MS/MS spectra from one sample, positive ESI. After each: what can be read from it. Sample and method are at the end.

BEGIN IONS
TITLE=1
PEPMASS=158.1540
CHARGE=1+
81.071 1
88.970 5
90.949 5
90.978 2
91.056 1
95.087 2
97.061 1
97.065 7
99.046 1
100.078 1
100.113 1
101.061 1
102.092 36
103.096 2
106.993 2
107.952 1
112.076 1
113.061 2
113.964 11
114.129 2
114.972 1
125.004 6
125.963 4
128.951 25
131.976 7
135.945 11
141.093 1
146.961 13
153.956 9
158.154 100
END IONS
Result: Best ion formula, uncertain: C9H20NO+. Retention 271 s.

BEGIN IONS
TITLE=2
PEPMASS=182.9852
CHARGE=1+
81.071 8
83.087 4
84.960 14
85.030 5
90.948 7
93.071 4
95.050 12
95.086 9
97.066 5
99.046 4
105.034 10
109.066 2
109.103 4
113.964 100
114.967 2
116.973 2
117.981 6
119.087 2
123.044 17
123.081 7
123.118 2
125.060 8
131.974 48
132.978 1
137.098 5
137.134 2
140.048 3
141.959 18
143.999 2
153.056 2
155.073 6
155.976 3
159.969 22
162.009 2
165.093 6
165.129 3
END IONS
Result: Reads as iron adduct ion (FeC5H7N2O2+). Retention 272 s.

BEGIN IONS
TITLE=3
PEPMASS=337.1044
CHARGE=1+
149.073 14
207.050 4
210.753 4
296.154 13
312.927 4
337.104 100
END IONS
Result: The ion is C18H18NaO5+. Another ion of the same compound would help confirm this. Retention 273 s.

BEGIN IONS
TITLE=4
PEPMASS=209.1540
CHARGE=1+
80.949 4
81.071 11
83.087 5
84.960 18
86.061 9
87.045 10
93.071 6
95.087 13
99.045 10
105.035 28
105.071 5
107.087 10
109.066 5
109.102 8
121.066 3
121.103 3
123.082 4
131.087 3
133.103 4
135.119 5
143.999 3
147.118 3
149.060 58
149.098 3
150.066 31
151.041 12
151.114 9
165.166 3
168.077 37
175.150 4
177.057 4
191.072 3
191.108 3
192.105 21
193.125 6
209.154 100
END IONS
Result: The ion is C13H21O2+. A better scan would help confirm this. Much of the strong signal is not assigned to this ion. Retention 273 s.

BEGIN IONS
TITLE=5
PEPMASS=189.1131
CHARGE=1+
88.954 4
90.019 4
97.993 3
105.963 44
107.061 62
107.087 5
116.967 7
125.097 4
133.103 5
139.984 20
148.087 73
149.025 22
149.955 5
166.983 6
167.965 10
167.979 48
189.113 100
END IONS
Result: Best ion formula, uncertain: C9H17O4+. A better scan would help confirm this. Much of the strong signal is not assigned to this ion. Retention 275 s.

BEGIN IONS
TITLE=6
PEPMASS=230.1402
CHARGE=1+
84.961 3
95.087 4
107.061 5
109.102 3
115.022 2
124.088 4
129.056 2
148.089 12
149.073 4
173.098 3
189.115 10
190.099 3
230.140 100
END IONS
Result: The ion is C12H16N5+. A better scan would help confirm this. Retention 275 s.

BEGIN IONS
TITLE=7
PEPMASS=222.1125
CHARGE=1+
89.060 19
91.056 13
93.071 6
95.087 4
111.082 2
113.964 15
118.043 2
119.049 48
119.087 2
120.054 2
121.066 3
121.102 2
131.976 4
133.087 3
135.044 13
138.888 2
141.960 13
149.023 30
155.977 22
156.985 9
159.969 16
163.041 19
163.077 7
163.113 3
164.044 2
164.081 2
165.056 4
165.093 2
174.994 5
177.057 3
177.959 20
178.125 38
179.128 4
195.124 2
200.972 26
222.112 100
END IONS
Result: Best ion formula, uncertain: C12H16NO3+. Retention 276 s.

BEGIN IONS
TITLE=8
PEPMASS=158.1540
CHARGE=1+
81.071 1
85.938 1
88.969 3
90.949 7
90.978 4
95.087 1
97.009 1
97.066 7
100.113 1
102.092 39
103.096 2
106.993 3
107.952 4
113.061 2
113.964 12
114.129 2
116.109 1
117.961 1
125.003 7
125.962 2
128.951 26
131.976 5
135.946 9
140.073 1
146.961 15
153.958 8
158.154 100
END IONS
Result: Best ion formula, uncertain: C9H20NO+. Retention 277 s.

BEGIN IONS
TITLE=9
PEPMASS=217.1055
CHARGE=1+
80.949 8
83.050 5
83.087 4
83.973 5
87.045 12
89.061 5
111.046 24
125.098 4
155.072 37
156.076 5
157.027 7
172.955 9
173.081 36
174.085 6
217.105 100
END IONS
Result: Small ions: 89.061 C4H9O2+. Retention 277 s.

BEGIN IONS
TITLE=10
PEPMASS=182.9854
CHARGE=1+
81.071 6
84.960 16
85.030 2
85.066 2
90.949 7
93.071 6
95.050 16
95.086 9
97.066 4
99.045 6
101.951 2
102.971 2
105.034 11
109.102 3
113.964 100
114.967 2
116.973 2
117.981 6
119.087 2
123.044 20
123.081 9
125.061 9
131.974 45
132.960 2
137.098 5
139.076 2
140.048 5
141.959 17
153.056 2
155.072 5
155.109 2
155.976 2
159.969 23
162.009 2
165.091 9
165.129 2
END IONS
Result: Reads as iron adduct ion (FeC5H7N2O2+). Retention 277 s.

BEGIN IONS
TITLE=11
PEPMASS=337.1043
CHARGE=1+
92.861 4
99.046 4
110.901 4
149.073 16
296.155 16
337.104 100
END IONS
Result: The ion is C18H18NaO5+. Another ion of the same compound would help confirm this. Retention 278 s.

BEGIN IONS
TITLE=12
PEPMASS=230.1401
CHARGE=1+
81.071 3 C6H9+
93.072 2
107.061 3 C6H7N2+
109.102 2 C8H13+
124.088 4 C6H10N3+
129.056 3
145.981 2
148.088 10 C8H10N3+
149.072 4
168.041 2
189.115 3 C10H13N4+
230.140 100 C12H16N5+ (precursor)
END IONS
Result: Ion C12H16N5+, likely [M+H]+ of C12H15N5; structure open. Class: Diazines. A better scan would help confirm this. Retention 281 s.
Possible structures for C12H15N5 [M+H]+ (probability): Cc1cc(C)nc(Nc2nc(C)cc(C)n2)n1 13% | Cc1cc(Nc2nc(C)cc(C)n2)nc(C)n1 (in silico) 7% | Cc1cc(Nc2cc(C)nc(C)n2)nc(C)n1 4% | none of these 76%

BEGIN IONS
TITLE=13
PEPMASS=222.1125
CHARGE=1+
81.071 2 C6H9+
89.060 16
90.978 3
91.056 12 C7H7+
93.071 5 C7H9+
95.086 4 C7H11+
113.964 16
118.043 2
119.049 41 C8H7O+
120.054 3
121.066 5 C8H9O+
121.102 2 C9H13+
123.082 3 C8H11O+
131.975 4
132.960 3
133.087 3
135.044 20 C8H7O2+
137.097 3 C9H13O+
141.960 11
149.023 24 C8H5O3+
155.975 31
156.985 10
159.969 19
163.039 20 C9H7O3+
163.077 9
165.056 11
174.995 2
177.022 2
177.056 4
177.956 19
178.123 42 C11H16NO+
179.128 5
187.115 2
200.972 27
205.124 3
222.112 100 C12H16NO3+ (precursor)
END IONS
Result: Best ion formula, uncertain: C12H16NO3+. Retention 281 s.

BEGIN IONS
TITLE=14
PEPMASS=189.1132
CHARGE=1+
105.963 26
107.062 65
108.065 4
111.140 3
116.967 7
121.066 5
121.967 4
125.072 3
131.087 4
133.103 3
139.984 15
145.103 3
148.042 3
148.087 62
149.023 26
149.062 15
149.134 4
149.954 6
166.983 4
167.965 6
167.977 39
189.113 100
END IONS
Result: Best ion formula, uncertain: C9H17O4+. A better scan would help confirm this. Much of the strong signal is not assigned to this ion. Retention 282 s.

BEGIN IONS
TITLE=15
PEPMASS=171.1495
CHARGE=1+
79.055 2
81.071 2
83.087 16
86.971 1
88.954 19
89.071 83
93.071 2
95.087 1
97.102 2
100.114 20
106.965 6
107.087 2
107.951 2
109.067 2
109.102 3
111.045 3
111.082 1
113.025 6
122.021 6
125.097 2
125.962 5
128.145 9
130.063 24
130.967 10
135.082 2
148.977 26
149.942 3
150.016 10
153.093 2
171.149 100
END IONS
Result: Ion C9H19N2O+, likely [M+H]+ of C9H18N2O; structure open. Retention 282 s.

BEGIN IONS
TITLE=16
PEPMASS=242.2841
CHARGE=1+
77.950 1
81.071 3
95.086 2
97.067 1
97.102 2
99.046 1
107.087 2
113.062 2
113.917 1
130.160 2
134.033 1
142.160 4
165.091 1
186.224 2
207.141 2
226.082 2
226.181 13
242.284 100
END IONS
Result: Best ion formula, uncertain: C16H36N+. A better scan would help confirm this. Retention 282 s.

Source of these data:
Mass spectrometer: Orbitrap (Q-Exactive)
Study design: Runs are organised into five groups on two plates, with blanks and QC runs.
Run type: blank
